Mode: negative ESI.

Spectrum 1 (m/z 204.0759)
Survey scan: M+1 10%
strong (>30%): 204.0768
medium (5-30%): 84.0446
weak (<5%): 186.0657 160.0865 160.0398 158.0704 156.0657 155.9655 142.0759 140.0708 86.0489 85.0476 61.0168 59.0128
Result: Mass differences fit H2O to 186.0657, CO2 to 160.0865, CH2O2 to 158.0704. Formula: undetermined. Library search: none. RT = 7.9 min

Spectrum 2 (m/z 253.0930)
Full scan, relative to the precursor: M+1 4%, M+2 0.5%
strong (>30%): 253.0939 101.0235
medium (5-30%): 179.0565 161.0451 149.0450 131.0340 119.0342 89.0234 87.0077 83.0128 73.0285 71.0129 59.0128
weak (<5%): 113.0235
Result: Tentative composition C9H17O8-. The call may need more than this one scan. RT = 8.4 min

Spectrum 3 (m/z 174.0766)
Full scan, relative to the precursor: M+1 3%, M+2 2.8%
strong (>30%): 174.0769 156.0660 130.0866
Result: Mass differences fit H2O to 156.0660, CO2 to 130.0866. Formula: undetermined. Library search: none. RT = 8.8 min

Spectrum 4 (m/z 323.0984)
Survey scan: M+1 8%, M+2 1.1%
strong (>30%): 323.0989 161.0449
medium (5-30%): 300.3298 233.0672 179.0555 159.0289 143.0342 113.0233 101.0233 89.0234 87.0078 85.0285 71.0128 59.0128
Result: Composition C12H19O10-; not identified further. A better scan would help confirm this. RT = 9.1 min

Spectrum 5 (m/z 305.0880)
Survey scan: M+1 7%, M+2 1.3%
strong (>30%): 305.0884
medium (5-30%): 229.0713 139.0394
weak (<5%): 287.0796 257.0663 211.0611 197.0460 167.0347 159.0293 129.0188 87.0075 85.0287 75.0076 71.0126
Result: Tentative composition C12H17O9-. RT = 10.9 min.
Fragment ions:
  305.0884: C12H17O9- (precursor)
  257.0663: C11H13O7- loss of CH4O2
  229.0713: C10H13O6- loss of C2H4O3
  211.0611: C10H11O5- loss of C2H6O4
  197.0460: C9H9O5- loss of C3H8O4
  167.0347: C8H7O4- loss of C4H10O5
  159.0293: C6H7O5- loss of C6H10O4
  139.0394: C7H7O3- loss of C5H10O6
  129.0188: C5H5O4- loss of C7H12O5

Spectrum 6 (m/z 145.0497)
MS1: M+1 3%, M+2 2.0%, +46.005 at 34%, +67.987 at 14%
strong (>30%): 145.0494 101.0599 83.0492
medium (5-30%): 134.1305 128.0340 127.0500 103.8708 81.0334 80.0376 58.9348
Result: Mass differences fit CO2 to 101.0599, CH2O2 + H2O to 81.0334. Formula: undetermined. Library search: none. RT = 11.4 min

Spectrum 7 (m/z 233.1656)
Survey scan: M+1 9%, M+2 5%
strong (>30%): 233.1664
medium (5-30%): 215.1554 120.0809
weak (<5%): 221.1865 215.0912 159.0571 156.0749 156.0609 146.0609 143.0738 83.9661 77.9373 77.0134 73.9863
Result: C14H21N2O-; most likely C14H22N2O as [M-H]-. No structure assigned. RT = 11.4 min

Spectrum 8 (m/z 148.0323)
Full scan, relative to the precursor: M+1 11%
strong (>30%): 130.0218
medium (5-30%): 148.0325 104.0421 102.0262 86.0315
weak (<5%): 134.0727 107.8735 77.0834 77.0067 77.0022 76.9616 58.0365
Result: Mass differences fit H2O to 130.0218, CO2 to 104.0421, CH2O2 to 102.0262. Formula: undetermined. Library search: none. RT = 12.4 min

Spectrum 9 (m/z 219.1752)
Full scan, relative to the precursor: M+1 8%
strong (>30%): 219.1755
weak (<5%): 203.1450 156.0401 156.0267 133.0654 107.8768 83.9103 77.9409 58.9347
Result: Tentative composition C15H23O-. RT = 12.8 min

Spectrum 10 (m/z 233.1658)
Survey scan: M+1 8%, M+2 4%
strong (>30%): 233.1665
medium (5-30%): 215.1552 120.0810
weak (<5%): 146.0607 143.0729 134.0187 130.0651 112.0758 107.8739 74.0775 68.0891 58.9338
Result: C14H21N2O-; most likely C14H22N2O as [M-H]-. No structure assigned. RT = 23.2 min

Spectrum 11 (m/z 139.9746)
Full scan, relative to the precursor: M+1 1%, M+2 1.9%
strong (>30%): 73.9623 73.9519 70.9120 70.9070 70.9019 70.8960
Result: Likely inorganic or metal-containing ion. RT = 27.3 min

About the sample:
Source: Homo sapiens
Instrument: Thermo Q Exactive HF hybrid Orbitrap
Study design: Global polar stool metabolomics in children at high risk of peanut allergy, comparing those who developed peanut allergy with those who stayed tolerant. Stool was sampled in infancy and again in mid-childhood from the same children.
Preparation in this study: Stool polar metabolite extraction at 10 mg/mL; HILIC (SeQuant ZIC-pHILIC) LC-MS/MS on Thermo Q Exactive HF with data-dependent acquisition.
Material: feces
Clinical group: peanut allergic
This injection: chromatography: HILIC; SeQuant ZIC-pHILIC (150 x 2.1 mm,5um); allergic infant: Allergic 8 yrs
Title: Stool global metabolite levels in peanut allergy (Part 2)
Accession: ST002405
